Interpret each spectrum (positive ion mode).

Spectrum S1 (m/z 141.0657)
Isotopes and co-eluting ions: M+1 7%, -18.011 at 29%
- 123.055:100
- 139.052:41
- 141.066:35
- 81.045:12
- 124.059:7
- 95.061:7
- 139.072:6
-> Tentatively imidazole propionate, O=C(O)CCc1c[nH]cn1 (C6H8N2O2, [M+H]+). Likely class: Azoles. Estimated probability 0.51. Elutes at 5.0 min. CE 30.
Peaks: 141.066 C6H9N2O2+ precursor | 123.055 C6H7N2O+ (loss of H2O) | 95.061 C5H7N2+ (loss of CH2O2) | 81.045 C4H5N2+ (loss of C2H4O2)
Ranked candidates for C6H8N2O2 [M+H]+: imidazole propionate, O=C(O)CCc1c[nH]cn1: 51% | 2-(1,2-dihydropyrazin-2-yl)acetic acid, O=C(O)CC1C=NC=CN1: 5% | none of these: 44%

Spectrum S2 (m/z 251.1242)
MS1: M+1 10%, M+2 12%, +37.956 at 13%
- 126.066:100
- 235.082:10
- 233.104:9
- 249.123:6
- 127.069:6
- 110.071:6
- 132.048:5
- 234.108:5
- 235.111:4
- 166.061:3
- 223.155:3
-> Possibly a dimer of the ion at 126.066. Small ions: 126.066 C5H8N3O+, 110.071 C5H8N3+. Formula: undetermined. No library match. Elutes at 4.8 min. CE 30.

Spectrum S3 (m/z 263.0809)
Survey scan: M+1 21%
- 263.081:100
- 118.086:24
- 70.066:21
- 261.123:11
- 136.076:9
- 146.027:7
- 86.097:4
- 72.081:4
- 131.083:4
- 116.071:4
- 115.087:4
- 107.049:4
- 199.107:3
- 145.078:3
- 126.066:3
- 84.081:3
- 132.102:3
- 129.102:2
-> Best ion formula, uncertain: C16H11N2O2+. This spectrum alone may not be enough to confirm it. Elutes at 5.0 min. CE 30.

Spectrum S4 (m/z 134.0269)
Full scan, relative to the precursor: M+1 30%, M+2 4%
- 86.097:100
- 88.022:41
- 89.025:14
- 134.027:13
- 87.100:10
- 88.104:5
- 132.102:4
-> Precursor loses CH2O2 to 88.022. Formula: undetermined. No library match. Elutes at 4.9 min. CE 30.

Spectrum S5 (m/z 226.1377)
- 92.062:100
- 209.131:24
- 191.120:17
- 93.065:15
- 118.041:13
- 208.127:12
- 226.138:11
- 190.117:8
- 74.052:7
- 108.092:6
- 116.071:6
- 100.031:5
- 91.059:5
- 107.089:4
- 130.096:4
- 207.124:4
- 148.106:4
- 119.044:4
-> Precursor loses H2O to 208.127. Formula: undetermined. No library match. Elutes at 5.0 min. CE 30.

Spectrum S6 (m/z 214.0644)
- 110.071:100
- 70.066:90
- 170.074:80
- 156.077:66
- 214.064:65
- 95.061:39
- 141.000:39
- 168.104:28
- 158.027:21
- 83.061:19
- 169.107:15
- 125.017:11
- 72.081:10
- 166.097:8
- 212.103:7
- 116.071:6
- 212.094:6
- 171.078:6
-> Likely formula C8H11N3O2S ([M+H]+, ion C8H12N3O2S+). A better scan would help confirm this. Estimated probability 0.73. The spectrum may be mixed. Elutes at 5.1 min. CE 30.
Peaks: 214.064 C8H12N3O2S+ precursor | 170.074 C7H12N3S+ (loss of CO2) | 166.097 C8H12N3O+ (loss of OS) | 158.027 C6H8NO2S+ (loss of C2H4N2) | 156.077 C6H10N3O2+ (loss of C2H2S) | 141.000 C6H5O2S+ (loss of C2H7N3) | 125.017 C5H5N2S+ (loss of C3H7NO2) | 116.071 C5H10NO2+ (loss of C3H2N2S) | 110.071 C5H8N3+ | 95.061 C5H7N2+ | 83.061 C4H7N2+ | 72.081 C4H10N+ | 70.066 C4H8N+

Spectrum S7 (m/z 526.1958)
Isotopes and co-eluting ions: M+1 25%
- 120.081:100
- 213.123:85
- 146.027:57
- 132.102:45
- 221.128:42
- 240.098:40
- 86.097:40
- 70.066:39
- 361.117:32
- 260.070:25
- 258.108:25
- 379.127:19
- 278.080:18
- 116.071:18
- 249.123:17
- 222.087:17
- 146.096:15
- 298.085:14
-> Small ions: 146.096 C10H12N+, 120.081 C8H10N+, 116.071 C5H10NO2+, 86.097 C5H12N+, 70.066 C4H8N+. Formula: undetermined. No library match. Elutes at 4.8 min. CE 30.

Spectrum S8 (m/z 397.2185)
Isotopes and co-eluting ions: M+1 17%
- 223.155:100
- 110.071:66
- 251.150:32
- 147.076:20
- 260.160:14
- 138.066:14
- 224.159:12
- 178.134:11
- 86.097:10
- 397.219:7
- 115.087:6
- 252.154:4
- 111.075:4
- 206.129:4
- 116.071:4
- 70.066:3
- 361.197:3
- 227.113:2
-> [M+H]+ of C17H28N6O5; a weak lead is CC(C)CC(NC(=O)C(N)Cc1cnc[nH]1)C(=O)NC(CCC(N)=O)C(=O)O or something close to it. Estimated probability 0.52. Elutes at 5.0 min. CE 30.
Peaks: 397.219 C17H29N6O5+ precursor | 260.160 C11H22N3O4+ | 251.150 C12H19N4O2+ | 178.134 C10H16N3+ | 147.076 C5H11N2O3+ | 138.066 C6H8N3O+ | 115.087 C5H11N2O+ | 110.071 C5H8N3+ | 86.097 C5H12N+
Ranked candidates for C17H28N6O5 [M+H]+: CC(C)CC(NC(=O)C(N)Cc1cnc[nH]1)C(=O)NC(CCC(N)=O)C(=O)O: 10% | CCC(C)C(NC(=O)C(N)Cc1cnc[nH]1)C(=O)NC(CCC(N)=O)C(=O)O: 4% | none of these: 86%

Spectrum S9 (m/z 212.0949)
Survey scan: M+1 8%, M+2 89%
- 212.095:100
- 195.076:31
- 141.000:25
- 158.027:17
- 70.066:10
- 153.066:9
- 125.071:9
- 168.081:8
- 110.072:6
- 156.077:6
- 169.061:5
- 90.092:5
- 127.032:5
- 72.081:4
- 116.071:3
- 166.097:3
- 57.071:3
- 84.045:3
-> Best ion formula, uncertain: C7H18NO4S+. This spectrum alone may not be enough to confirm it. Elutes at 4.8 min. CE 30.

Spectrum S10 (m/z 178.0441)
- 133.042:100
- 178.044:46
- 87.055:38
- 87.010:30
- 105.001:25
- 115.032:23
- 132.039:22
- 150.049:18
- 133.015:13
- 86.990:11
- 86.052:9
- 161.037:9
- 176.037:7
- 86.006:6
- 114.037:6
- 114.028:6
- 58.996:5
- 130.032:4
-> Precursor loses CO to 150.049, CH2O2 to 132.039. Formula: undetermined. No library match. Elutes at 4.9 min. CE 30.

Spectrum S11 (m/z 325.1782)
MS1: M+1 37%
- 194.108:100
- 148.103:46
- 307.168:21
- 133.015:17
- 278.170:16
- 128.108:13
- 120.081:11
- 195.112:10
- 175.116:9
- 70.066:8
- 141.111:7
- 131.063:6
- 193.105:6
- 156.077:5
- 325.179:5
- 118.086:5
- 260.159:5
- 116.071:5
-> Precursor loses H2O to 307.168. Small ions: 128.108 C7H14NO+, 120.081 C8H10N+, 118.086 C5H12NO2+, 116.071 C5H10NO2+, 70.066 C4H8N+. Formula: undetermined. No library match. Elutes at 5.0 min. CE 30.

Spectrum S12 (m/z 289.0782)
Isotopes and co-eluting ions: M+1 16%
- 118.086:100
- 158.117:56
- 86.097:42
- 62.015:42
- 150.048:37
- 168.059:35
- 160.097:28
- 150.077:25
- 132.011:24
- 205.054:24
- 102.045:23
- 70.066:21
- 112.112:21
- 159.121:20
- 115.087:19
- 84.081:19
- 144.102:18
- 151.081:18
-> Small ions: 118.086 C5H12NO2+, 115.087 C5H11N2O+, 86.097 C5H12N+, 84.081 C5H10N+, 70.066 C4H8N+. Formula: undetermined. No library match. Elutes at 4.9 min. CE 30.

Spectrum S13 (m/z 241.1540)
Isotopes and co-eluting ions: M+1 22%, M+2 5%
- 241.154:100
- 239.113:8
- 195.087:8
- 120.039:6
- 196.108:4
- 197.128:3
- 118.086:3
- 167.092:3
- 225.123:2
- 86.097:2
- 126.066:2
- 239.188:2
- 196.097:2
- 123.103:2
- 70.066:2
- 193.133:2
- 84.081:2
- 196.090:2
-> Best ion formula, uncertain: C12H21N2O3+. This spectrum alone may not be enough to confirm it. Elutes at 5.0 min. CE 30.

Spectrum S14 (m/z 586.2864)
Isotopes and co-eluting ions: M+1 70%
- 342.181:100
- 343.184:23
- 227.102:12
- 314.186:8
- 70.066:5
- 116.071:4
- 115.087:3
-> Formula: undetermined. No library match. Elutes at 4.9 min. CE 30.

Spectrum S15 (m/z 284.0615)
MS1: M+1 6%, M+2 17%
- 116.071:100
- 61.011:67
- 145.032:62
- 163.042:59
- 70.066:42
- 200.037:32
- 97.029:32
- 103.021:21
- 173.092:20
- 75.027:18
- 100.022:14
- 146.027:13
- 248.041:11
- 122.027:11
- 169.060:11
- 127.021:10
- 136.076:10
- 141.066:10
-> Precursor loses 2 H2O to 248.041. Small ions: 70.066 C4H8N+. Tentative formulas, best first: C9H18NO5S2+ 0.17. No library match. Elutes at 5.1 min. CE 30.

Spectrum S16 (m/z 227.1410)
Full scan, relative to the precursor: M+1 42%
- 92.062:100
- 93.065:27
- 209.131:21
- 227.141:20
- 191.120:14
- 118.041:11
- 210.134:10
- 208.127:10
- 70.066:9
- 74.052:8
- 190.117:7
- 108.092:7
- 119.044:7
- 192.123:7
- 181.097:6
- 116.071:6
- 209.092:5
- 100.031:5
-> Precursor loses H2O to 209.131, 2 H2O to 191.120. Small ions: 116.071 C5H10NO2+, 70.066 C4H8N+. Formula: undetermined. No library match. Elutes at 4.9 min. CE 30.

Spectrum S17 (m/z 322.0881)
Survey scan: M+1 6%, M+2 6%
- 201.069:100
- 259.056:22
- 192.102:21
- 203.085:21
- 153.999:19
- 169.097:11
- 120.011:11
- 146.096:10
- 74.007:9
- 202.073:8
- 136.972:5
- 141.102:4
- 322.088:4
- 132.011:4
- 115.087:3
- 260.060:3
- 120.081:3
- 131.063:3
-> Tentative formulas, best first: C11H20N3O4S2+ 0.34. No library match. Elutes at 5.1 min. CE 30.

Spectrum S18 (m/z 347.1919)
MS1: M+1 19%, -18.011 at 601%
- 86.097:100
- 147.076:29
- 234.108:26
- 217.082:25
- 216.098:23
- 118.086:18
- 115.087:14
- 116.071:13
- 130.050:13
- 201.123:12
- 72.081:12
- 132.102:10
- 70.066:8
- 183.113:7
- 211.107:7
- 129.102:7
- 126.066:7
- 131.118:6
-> [M+H]+ of C14H26N4O6; a weak lead is Ile-Asn-Thr, CCC(C)C(N)C(=O)NC(CC(N)=O)C(=O)NC(C(=O)O)C(C)O or something close to it. Likely class: Polypeptides. Estimated probability 0.52. Elutes at 4.9 min. CE 30.
Peaks: 234.108 C8H16N3O5+ | 217.082 C8H13N2O5+ | 216.098 C8H14N3O4+ | 211.107 C10H15N2O3+ | 201.123 C9H17N2O3+ | 183.113 C9H15N2O2+ | 147.076 C5H11N2O3+ | 132.102 C6H14NO2+ | 131.118 C6H15N2O+ | 130.050 C5H8NO3+ | 129.102 C6H13N2O+ | 126.066 C5H8N3O+ | 118.086 C5H12NO2+ | 116.071 C5H10NO2+ | 115.087 C5H11N2O+ | 86.097 C5H12N+ | 72.081 C4H10N+ | 70.066 C4H8N+
Ranked candidates for C14H26N4O6 [M+H]+: Ile-Asn-Thr, CCC(C)C(N)C(=O)NC(CC(N)=O)C(=O)NC(C(=O)O)C(C)O: 42% | Leu-Asn-Thr, CC(C)CC(N)C(=O)NC(CC(N)=O)C(=O)NC(C(=O)O)C(C)O: 7% | none of these: 51%

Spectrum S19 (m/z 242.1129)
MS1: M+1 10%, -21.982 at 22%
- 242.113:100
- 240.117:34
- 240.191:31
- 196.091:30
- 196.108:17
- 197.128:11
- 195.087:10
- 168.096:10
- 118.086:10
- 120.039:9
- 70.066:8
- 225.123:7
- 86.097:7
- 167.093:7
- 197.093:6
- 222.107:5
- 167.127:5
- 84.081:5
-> Precursor loses HF to 222.107, CH2O2 to 196.108. Small ions: 118.086 C5H12NO2+, 86.097 C5H12N+, 84.081 C5H10N+, 70.066 C4H8N+. Formula: undetermined. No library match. Elutes at 4.8 min. CE 30.

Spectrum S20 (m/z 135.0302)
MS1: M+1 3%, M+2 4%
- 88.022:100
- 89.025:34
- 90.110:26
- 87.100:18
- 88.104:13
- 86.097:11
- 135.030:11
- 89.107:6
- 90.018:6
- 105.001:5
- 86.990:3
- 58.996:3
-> Composition C4H8NO2S+; not identified further. What was isolated is the M+1 isotope of that ion. Elutes at 4.9 min. CE 30.

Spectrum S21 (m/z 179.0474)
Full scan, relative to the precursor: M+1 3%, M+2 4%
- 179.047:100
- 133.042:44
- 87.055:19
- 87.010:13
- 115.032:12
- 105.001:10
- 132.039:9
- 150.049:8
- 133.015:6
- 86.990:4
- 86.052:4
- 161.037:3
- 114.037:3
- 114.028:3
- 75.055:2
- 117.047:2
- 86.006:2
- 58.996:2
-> Precursor loses CH2O2 to 133.042, CH2O2 + H2O to 115.032. Small ions: 87.055 C3H7N2O+. Formula: undetermined. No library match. Elutes at 4.9 min. CE 30.

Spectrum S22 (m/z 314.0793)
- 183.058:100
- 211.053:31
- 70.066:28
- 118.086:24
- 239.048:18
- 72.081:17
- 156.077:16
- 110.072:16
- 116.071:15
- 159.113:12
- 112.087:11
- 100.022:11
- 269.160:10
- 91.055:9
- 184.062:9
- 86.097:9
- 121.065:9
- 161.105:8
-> Precursor loses C2H5NO2 to 239.048. Small ions: 156.077 C6H10N3O2+, 118.086 C5H12NO2+, 116.071 C5H10NO2+, 112.087 C5H10N3+, 110.072 C5H8N3+, 91.055 C7H7+, 86.097 C5H12N+, 72.081 C4H10N+, 70.066 C4H8N+. Tentative formulas, best first: C12H16N3O5S+ 0.10. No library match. Elutes at 4.9 min. CE 30.

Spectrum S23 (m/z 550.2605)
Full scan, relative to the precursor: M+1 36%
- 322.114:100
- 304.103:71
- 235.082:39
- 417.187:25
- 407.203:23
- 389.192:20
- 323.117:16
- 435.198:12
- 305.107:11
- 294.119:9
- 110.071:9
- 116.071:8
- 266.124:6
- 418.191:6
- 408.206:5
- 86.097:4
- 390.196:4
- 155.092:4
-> Small ions: 116.071 C5H10NO2+, 110.071 C5H8N3+. Formula: undetermined. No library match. Elutes at 4.8 min. CE 30.

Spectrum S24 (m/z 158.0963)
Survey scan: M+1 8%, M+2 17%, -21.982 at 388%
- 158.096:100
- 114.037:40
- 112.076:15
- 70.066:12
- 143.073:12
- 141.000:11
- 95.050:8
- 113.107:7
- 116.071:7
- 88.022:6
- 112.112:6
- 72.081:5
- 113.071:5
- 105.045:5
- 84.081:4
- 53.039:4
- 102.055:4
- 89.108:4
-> Composition C11H12N+; not identified further. Possibly formed in the source. Elutes at 4.8 min. CE 30.

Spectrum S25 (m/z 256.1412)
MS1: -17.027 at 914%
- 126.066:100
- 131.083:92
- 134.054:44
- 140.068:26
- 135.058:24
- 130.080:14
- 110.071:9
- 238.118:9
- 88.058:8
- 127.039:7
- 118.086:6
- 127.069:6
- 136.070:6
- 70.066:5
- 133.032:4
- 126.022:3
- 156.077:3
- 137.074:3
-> Small ions: 126.066 C5H8N3O+, 118.086 C5H12NO2+, 110.071 C5H8N3+, 70.066 C4H8N+. Formula: undetermined. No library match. Elutes at 4.9 min. CE 30.

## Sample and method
Source: Mus musculus gut microbiota
Mass spectrometer: Thermo Q Exactive Orbitrap
Method: HILIC positive mode
Material: culture medium of fecal microbiota
Dose: 4 g/L
Time: 24 h
Treatment: 13C-inulin
Sample metadata: matrix: Media
Title: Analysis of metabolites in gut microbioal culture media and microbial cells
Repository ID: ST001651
